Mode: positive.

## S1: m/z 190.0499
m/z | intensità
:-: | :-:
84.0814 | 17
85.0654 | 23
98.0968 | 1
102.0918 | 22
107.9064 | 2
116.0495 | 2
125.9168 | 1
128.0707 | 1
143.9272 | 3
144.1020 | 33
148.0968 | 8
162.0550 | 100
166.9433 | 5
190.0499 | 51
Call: Ion formula probably C10H8NO3+. This spectrum alone may not be enough to confirm it. Confidence 0.84. It comes off at 328 s.
Fragment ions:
- 190.0499 = precursor
- 162.0550 = C9H8NO2+
Ranked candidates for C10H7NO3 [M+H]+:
- Kynurenic acid, O=C(O)c1cc(=O)c2ccccc2[nH]1 (0.38)
- 8-hydroxy-2-quinolinecarboxylic acid, O=C(O)c1ccc2cccc(O)c2n1 (0.04)
- none of these (0.58)

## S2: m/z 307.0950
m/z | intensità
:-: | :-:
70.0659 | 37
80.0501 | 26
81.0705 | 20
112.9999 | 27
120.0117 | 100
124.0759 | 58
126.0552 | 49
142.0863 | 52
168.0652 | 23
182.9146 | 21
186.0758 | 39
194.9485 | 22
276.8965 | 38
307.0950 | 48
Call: Ion formula probably C11H19N2O6S+. This scan alone may not settle the call. Confidence 0.53. It comes off at 288 s.
Fragment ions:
- 307.0950 = precursor
- 186.0758 = C8H12NO4+
- 168.0652 = C8H10NO3+
- 142.0863 = C7H12NO2+
- 126.0552 = C6H8NO2+
- 124.0759 = C7H10NO+
- 120.0117 = C3H6NO2S+
- 81.0705 = C6H9+
- 80.0501 = C5H6N+
- 70.0659 = C4H8N+

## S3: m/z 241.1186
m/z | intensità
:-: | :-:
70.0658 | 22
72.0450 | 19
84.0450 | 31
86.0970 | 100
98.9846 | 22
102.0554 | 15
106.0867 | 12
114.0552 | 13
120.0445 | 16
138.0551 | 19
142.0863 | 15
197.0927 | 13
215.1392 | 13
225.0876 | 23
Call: Ion formula probably C11H17N2O4+. Confidence 0.57. It comes off at 320 s.
Fragment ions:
- 225.0876 = C10H13N2O4+
- 197.0927 = C9H13N2O3+
- 142.0863 = C7H12NO2+
- 138.0551 = C7H8NO2+
- 120.0445 = C7H6NO+
- 114.0552 = C5H8NO2+
- 106.0867 = C4H12NO2+
- 102.0554 = C4H8NO2+
- 86.0970 = C5H12N+
- 84.0450 = C4H6NO+
- 72.0450 = C3H6NO+
- 70.0658 = C4H8N+

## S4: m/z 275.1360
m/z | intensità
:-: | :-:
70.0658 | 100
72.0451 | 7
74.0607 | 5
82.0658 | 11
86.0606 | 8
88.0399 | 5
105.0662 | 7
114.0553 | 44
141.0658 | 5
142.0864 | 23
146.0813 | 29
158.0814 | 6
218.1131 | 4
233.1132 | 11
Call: Fragments with one fitting formula: 158.0814 C7H12NO3+, 146.0813 C6H12NO3+, 142.0864 C7H12NO2+, 114.0553 C5H8NO2+, 105.0662 C3H9N2O2+, 86.0606 C4H8NO+, 82.0658 C5H8N+. Formula: undetermined. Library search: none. It comes off at 301 s.

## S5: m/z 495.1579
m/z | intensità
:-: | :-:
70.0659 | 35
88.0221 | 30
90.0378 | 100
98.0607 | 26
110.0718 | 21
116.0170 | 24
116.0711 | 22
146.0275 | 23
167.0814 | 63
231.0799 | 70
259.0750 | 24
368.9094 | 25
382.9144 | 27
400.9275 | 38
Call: Fragments with one fitting formula: 167.0814 C8H11N2O2+, 116.0711 C5H10NO2+, 110.0718 C5H8N3+, 98.0607 C5H8NO+. Possible markers: 110.0718 (histidine immonium). Formula: undetermined. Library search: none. It comes off at 289 s.

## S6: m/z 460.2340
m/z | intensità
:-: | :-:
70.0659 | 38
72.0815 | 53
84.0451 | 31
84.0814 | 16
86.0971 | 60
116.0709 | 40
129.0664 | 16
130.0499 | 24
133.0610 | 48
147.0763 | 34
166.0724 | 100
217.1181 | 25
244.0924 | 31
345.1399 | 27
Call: Fragments with one fitting formula: 166.0724 C6H8N5O+, 147.0763 C5H11N2O3+, 130.0499 C5H8NO3+, 129.0664 C5H9N2O2+, 116.0709 C5H10NO2+, 86.0971 C5H12N+, 84.0814 C5H10N+. Possible markers: 86.0971 (leucine or isoleucine immonium), 84.0814 (lysine or pipecolate immonium). Formula: undetermined. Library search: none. It comes off at 278 s.

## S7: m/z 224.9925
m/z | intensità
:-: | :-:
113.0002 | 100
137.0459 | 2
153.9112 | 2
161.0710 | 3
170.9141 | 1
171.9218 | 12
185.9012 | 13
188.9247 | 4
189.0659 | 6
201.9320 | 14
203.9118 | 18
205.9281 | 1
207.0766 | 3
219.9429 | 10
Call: Likely inorganic or metal-containing ion. Confidence 0.80. It comes off at 289 s.

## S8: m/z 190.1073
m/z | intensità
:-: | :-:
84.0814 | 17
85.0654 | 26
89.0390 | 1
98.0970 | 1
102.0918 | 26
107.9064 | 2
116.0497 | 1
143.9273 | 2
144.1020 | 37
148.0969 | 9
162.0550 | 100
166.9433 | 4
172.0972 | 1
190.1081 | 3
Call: The ion is C8H16NO4+. Class: Carboxylic acids and derivatives. Confidence 1.00. It comes off at 306 s.
Fragment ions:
- 190.1081 = precursor
- 148.0969 = C6H14NO3+
- 144.1020 = C7H14NO2+
- 102.0918 = C5H12NO+
- 85.0654 = C5H9O+
- 84.0814 = C5H10N+

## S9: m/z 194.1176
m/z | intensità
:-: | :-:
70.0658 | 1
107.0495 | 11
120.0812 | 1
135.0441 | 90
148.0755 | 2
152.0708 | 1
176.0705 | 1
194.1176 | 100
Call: [M]+ of C11H16NO2; a weak lead is (4-carboxyphenyl)methyl-trimethylazanium, C[N+](C)(C)Cc1ccc(C(=O)O)cc1 or something close to it. Confidence 0.52. It comes off at 329 s.
Fragment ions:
- 194.1176 = precursor
- 135.0441 = C8H7O2+
- 107.0495 = C7H7O+
Ranked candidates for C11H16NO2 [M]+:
- (4-carboxyphenyl)methyl-trimethylazanium, C[N+](C)(C)Cc1ccc(C(=O)O)cc1 (0.34)
- (3-carboxyphenyl)methyl-trimethylazanium, C[N+](C)(C)Cc1cccc(C(=O)O)c1 (0.06)
- none of these (0.60)

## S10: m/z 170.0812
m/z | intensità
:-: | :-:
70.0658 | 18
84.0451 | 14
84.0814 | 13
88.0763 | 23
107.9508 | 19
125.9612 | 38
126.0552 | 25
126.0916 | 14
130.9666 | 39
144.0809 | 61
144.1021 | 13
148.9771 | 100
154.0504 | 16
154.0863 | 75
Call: Ion formula probably C8H12NO3+. Some main peaks are unassigned, so the spectrum may be mixed. It comes off at 273 s.

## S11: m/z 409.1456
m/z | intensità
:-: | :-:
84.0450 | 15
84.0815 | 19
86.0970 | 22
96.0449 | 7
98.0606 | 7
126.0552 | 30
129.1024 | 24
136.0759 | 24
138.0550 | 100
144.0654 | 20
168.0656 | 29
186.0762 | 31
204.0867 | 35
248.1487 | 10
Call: Ion C15H25N2O11+, likely [M+H]+ of C15H24N2O11; structure open. Confidence 0.78. It comes off at 298 s.
Fragment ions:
- 204.0867 = C8H14NO5+
- 186.0762 = C8H12NO4+
- 168.0656 = C8H10NO3+
- 144.0654 = C6H10NO3+
- 138.0550 = C7H8NO2+
- 136.0759 = C8H10NO+
- 129.1024 = C6H13N2O+
- 126.0552 = C6H8NO2+
- 98.0606 = C5H8NO+
- 96.0449 = C5H6NO+
- 86.0970 = C5H12N+
- 84.0815 = C5H10N+
- 84.0450 = C4H6NO+

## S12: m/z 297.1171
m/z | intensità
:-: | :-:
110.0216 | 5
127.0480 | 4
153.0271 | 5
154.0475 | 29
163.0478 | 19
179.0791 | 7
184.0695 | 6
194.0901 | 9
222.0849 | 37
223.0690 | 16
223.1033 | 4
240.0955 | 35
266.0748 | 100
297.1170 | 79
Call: Ion formula probably C10H18N4NaO5+. Confidence 0.65. It comes off at 275 s.
Fragment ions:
- 297.1170 = precursor
- 266.0748 = C9H13N3NaO5+
- 240.0955 = C8H15N3NaO4+
- 223.0690 = C8H12N2NaO4+
- 222.0849 = C8H13N3NaO3+
- 194.0901 = C7H13N3NaO2+
- 184.0695 = C5H11N3NaO3+
- 179.0791 = C7H12N2NaO2+
- 163.0478 = C6H8N2NaO2+
- 154.0475 = C5H9NNaO3+
- 153.0271 = C4H6N2NaO3+
- 127.0480 = C3H8N2NaO2+
- 110.0216 = C3H5NNaO2+
Ranked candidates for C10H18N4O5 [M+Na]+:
- CNC(=O)NCC(NC(=O)CCNC(C)=O)C(=O)O (in silico) (0.13)
- none of these (0.87)

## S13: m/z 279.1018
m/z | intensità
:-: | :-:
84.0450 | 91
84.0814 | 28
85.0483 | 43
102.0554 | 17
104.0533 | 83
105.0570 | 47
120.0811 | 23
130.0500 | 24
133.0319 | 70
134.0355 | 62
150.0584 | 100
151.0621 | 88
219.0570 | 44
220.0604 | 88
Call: Ion formula probably C10H19N2O5S+. This spectrum alone may not be enough to confirm it. Confidence 0.56. It comes off at 296 s.
Fragment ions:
- 150.0584 = C5H12NO2S+
- 133.0319 = C5H9O2S+
- 130.0500 = C5H8NO3+
- 120.0811 = C8H10N+
- 105.0570 = C7H7N+•
- 104.0533 = C4H10NS+
- 102.0554 = C4H8NO2+
- 84.0814 = C5H10N+
- 84.0450 = C4H6NO+
Ranked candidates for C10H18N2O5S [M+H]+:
- Met-Glu, CSCCC(N)C(=O)NC(CCC(=O)O)C(=O)O (0.28)
- none of these (0.72)

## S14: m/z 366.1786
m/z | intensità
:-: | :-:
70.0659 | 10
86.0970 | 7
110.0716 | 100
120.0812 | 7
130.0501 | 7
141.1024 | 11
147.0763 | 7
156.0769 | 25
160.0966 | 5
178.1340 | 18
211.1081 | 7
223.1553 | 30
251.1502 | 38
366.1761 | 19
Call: Fragments with one fitting formula: 156.0769 C6H10N3O2+, 147.0763 C5H11N2O3+, 141.1024 C7H13N2O+, 130.0501 C5H8NO3+, 120.0812 C8H10N+, 110.0716 C5H8N3+, 86.0970 C5H12N+. Possible markers: 110.0716 (histidine immonium). Ranked ion formulas (unconfirmed): C19H25N3NaO3+ (92% of fragment height). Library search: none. It comes off at 281 s.

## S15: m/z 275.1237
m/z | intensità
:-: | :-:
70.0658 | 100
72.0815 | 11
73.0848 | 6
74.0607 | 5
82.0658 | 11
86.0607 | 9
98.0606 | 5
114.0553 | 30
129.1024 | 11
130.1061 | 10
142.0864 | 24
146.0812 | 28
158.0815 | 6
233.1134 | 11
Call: Ion C11H19N2O6+, likely [M+H]+ of C11H18N2O6; structure open. Class: Carboxylic acids and derivatives. Confidence 0.74. It comes off at 316 s.
Fragment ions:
- 233.1134 = C9H17N2O5+
- 158.0815 = C7H12NO3+
- 146.0812 = C6H12NO3+
- 142.0864 = C7H12NO2+
- 129.1024 = C6H13N2O+
- 114.0553 = C5H8NO2+
- 98.0606 = C5H8NO+
- 86.0607 = C4H8NO+
- 82.0658 = C5H8N+
- 74.0607 = C3H8NO+
- 72.0815 = C4H10N+
- 70.0658 = C4H8N+

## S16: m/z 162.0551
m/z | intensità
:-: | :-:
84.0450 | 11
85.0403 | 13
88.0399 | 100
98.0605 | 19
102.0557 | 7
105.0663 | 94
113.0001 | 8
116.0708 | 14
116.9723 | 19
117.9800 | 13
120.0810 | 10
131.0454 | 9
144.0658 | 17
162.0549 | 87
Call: Ion formula probably C9H8NO2+. It comes off at 283 s.

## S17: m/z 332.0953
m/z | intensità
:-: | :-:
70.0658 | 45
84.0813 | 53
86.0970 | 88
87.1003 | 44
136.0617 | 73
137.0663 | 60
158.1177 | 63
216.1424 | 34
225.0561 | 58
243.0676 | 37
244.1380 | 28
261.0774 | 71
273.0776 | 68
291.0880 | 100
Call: Fragments with one fitting formula: 136.0617 C5H6N5+, 86.0970 C5H12N+, 84.0813 C5H10N+, 70.0658 C4H8N+. Possible markers: 136.0617 (protonated adenine), 86.0970 (leucine or isoleucine immonium), 84.0813 (lysine or pipecolate immonium). Formula: undetermined. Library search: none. It comes off at 300 s.

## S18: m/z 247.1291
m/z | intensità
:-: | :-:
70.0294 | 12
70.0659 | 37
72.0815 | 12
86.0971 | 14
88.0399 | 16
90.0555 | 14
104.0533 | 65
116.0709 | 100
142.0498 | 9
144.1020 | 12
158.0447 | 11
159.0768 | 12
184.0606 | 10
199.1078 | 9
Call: Ion C10H19N2O5+, likely [M+H]+ of C10H18N2O5; structure open. Class: Carboxylic acids and derivatives. Confidence 0.81. It comes off at 319 s.
Fragment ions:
- 199.1078 = C9H15N2O3+
- 184.0606 = C8H10NO4+
- 159.0768 = C6H11N2O3+
- 158.0447 = C6H8NO4+
- 144.1020 = C7H14NO2+
- 142.0498 = C6H8NO3+
- 116.0709 = C5H10NO2+
- 90.0555 = C3H8NO2+
- 88.0399 = C3H6NO2+
- 86.0971 = C5H12N+
- 72.0815 = C4H10N+
- 70.0659 = C4H8N+
- 70.0294 = C3H4NO+

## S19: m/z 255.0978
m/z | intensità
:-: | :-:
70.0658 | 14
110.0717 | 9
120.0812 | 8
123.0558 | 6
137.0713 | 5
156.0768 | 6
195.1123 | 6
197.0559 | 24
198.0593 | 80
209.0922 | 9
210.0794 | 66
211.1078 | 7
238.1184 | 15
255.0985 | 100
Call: Losses from the precursor: CH2O2 to 209.0922. Fragments with one fitting formula: 137.0713 C7H9N2O+, 123.0558 C6H7N2O+, 120.0812 C8H10N+, 110.0717 C5H8N3+. Formula: undetermined. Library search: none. It comes off at 299 s.

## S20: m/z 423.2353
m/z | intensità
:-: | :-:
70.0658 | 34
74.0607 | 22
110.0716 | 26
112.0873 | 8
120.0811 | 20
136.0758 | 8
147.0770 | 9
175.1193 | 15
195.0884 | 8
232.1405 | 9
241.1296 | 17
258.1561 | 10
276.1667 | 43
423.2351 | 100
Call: [M+H]+ of C19H30N6O5; a weak lead is Thr-Arg-Phe, CC(O)C(N)C(=O)NC(CCCN=C(N)N)C(=O)NC(Cc1ccccc1)C(=O)O or something close to it. Confidence 0.52. It comes off at 317 s.
Fragment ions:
- 423.2351 = precursor
- 276.1667 = C10H22N5O4+
- 258.1561 = C10H20N5O3+
- 241.1296 = C10H17N4O3+
- 232.1405 = C8H18N5O3+
- 195.0884 = C8H11N4O2+
- 175.1193 = C6H15N4O2+
- 147.0770 = C5H11N2O3+
- 136.0758 = C8H10NO+
- 120.0811 = C8H10N+
- 112.0873 = C5H10N3+
- 110.0716 = C5H8N3+
- 74.0607 = C3H8NO+
- 70.0658 = C4H8N+
Ranked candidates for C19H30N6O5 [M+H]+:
- Thr-Arg-Phe, CC(O)C(N)C(=O)NC(CCCN=C(N)N)C(=O)NC(Cc1ccccc1)C(=O)O (0.42)
- none of these (0.58)

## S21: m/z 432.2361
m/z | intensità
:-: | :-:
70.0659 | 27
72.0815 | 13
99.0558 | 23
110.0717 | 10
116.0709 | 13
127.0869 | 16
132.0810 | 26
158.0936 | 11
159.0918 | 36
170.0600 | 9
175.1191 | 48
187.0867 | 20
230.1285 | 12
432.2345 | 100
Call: [M+H]+ of C20H29N7O4; a weak lead is CC(N)C(=O)NC(Cc1c[nH]c2ccccc12)C(=O)NC(CCCN=C(N)N)C(=O)O or something close to it. Class: Polypeptides. Confidence 0.60. It comes off at 319 s.
Fragment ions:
- 432.2345 = precursor
- 230.1285 = C13H16N3O+
- 187.0867 = C11H11N2O+
- 175.1191 = C6H15N4O2+
- 170.0600 = C11H8NO+
- 159.0918 = C10H11N2+
- 132.0810 = C9H10N+
- 127.0869 = C6H11N2O+
- 116.0709 = C5H10NO2+
- 110.0717 = C5H8N3+
- 99.0558 = C4H7N2O+
- 72.0815 = C4H10N+
- 70.0659 = C4H8N+
Ranked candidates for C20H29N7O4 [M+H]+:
- CC(N)C(=O)NC(Cc1c[nH]c2ccccc12)C(=O)NC(CCCN=C(N)N)C(=O)O (0.60)
- CC(NC(=O)C(N)Cc1c[nH]c2ccccc12)C(=O)NC(CCCN=C(N)N)C(=O)O (0.04)
- none of these (0.36)

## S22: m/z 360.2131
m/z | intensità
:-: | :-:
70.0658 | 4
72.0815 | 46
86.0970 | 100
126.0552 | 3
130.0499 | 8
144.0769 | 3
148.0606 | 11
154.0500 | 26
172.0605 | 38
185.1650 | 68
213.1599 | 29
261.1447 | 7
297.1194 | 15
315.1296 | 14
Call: [M+H]+ of C16H29N3O6; a weak lead is Ile-Val-Glu, CCC(C)C(N)C(=O)NC(C(=O)NC(CCC(=O)O)C(=O)O)C(C)C or something close to it. Class: Polypeptides. Confidence 0.52. It comes off at 310 s.
Fragment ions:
- 261.1447 = C11H21N2O5+
- 213.1599 = C11H21N2O2+
- 185.1650 = C10H21N2O+
- 172.0605 = C7H10NO4+
- 154.0500 = C7H8NO3+
- 148.0606 = C5H10NO4+
- 130.0499 = C5H8NO3+
- 86.0970 = C5H12N+
- 72.0815 = C4H10N+
- 70.0658 = C4H8N+
Ranked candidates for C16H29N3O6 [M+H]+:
- Ile-Val-Glu, CCC(C)C(N)C(=O)NC(C(=O)NC(CCC(=O)O)C(=O)O)C(C)C (0.28)
- Leu-Val-Glu, CC(C)CC(N)C(=O)NC(C(=O)NC(CCC(=O)O)C(=O)O)C(C)C (0.06)
- Val-Ile-Glu, CCC(C)C(NC(=O)C(N)C(C)C)C(=O)NC(CCC(=O)O)C(=O)O (0.04)
- none of these (0.62)

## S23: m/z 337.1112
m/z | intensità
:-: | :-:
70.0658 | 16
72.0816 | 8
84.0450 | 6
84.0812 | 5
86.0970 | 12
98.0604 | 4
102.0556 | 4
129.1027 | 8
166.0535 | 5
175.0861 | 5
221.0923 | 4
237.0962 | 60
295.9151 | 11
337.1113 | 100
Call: Fragments with one fitting formula: 129.1027 C6H13N2O+, 102.0556 C4H8NO2+, 98.0604 C5H8NO+, 86.0970 C5H12N+, 84.0812 C5H10N+, 84.0450 C4H6NO+. Possible markers: 86.0970 (leucine or isoleucine immonium). Formula: undetermined. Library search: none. It comes off at 290 s.

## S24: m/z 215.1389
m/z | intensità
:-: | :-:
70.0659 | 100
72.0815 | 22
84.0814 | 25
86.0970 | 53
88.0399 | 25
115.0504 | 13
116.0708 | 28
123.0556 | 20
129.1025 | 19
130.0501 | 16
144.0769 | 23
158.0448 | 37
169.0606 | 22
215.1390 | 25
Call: Ion C10H19N2O3+, likely [M+H]+ of C10H18N2O3; structure open. Class: Carboxylic acids and derivatives. Confidence 0.78. It comes off at 297 s.
Fragment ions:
- 215.1390 = precursor
- 130.0501 = C5H8NO3+
- 129.1025 = C6H13N2O+
- 116.0708 = C5H10NO2+
- 115.0504 = C4H7N2O2+
- 88.0399 = C3H6NO2+
- 86.0970 = C5H12N+
- 84.0814 = C5H10N+
- 72.0815 = C4H10N+
- 70.0659 = C4H8N+

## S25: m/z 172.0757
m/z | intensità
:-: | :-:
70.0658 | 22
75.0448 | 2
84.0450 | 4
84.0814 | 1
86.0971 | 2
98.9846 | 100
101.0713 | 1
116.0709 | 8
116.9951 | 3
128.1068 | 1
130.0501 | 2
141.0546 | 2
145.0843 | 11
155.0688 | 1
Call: Ion formula probably C11H10NO+. May be an in-source fragment. Some main peaks are unassigned, so the spectrum may be mixed. It comes off at 286 s.

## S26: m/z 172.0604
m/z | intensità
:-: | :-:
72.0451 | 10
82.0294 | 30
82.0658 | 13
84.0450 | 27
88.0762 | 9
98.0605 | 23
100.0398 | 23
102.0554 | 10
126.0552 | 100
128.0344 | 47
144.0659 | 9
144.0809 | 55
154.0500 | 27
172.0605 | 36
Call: Ion C7H10NO4+, likely [M+H]+ of C7H9NO4; structure open. Confidence 0.82. It comes off at 298 s.
Fragment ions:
- 172.0605 = precursor
- 154.0500 = C7H8NO3+
- 144.0659 = C6H10NO3+
- 128.0344 = C5H6NO3+
- 126.0552 = C6H8NO2+
- 102.0554 = C4H8NO2+
- 100.0398 = C4H6NO2+
- 98.0605 = C5H8NO+
- 88.0762 = C4H10NO+
- 84.0450 = C4H6NO+
- 82.0658 = C5H8N+
- 82.0294 = C4H4NO+
- 72.0451 = C3H6NO+

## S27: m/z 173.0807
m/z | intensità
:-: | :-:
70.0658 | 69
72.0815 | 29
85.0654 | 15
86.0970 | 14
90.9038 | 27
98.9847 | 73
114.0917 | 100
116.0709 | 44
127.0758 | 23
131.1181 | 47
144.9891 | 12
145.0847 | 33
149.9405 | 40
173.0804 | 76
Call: Losses from the precursor: CH2O2 to 127.0758. Fragments with one fitting formula: 127.0758 C7H11O2+, 116.0709 C5H10NO2+, 85.0654 C5H9O+. Formula: undetermined. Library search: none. It comes off at 318 s.

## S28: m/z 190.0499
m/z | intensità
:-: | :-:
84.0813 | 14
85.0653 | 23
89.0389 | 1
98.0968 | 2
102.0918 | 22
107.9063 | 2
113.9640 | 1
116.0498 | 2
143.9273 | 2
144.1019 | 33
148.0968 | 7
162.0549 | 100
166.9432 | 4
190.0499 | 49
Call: Ion formula probably C10H8NO3+. This spectrum alone may not be enough to confirm it. Confidence 0.84. It comes off at 304 s.
Fragment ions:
- 190.0499 = precursor
- 162.0549 = C9H8NO2+
Ranked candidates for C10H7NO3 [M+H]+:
- Kynurenic acid, O=C(O)c1cc(=O)c2ccccc2[nH]1 (0.38)
- 8-hydroxy-2-quinolinecarboxylic acid, O=C(O)c1ccc2cccc(O)c2n1 (0.04)
- none of these (0.58)

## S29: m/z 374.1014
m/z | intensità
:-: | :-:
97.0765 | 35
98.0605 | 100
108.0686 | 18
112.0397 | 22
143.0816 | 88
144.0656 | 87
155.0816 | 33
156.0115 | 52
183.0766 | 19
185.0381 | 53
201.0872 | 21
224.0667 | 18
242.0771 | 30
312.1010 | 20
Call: [M+H]+ of C14H19N3O7S; a weak lead is Deacetylcephalosporin C, NC(CCCC(=O)NC1C(=O)N2C(C(=O)O)=C(CO)CSC12)C(=O)O or something close to it. Class: Lactams. Confidence 0.50. It comes off at 280 s.
Fragment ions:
- 312.1010 = C13H18N3O4S+
- 242.0771 = C9H12N3O5+
- 224.0667 = C9H10N3O4+
- 201.0872 = C8H13N2O4+
- 185.0381 = C7H9N2O2S+
- 183.0766 = C8H11N2O3+
- 156.0115 = C6H6NO2S+
- 155.0816 = C7H11N2O2+
- 144.0656 = C6H10NO3+
- 143.0816 = C6H11N2O2+
- 112.0397 = C5H6NO2+
- 108.0686 = C6H8N2+•
- 98.0605 = C5H8NO+
- 97.0765 = C5H9N2+
Ranked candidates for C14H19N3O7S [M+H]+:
- Deacetylcephalosporin C, NC(CCCC(=O)NC1C(=O)N2C(C(=O)O)=C(CO)CSC12)C(=O)O (0.31)
- C=C1CSC(C(NC(=O)CCCC(N)C(=O)O)C(=O)O)N=C1C(=O)O (0.04)
- none of these (0.65)

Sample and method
Organism or sample type: Streptomyces clavuligerus
Strain: ATCC 27064
Title: Streptomyces clavuligerus Lab
Tags: Specialized metabolites
Repository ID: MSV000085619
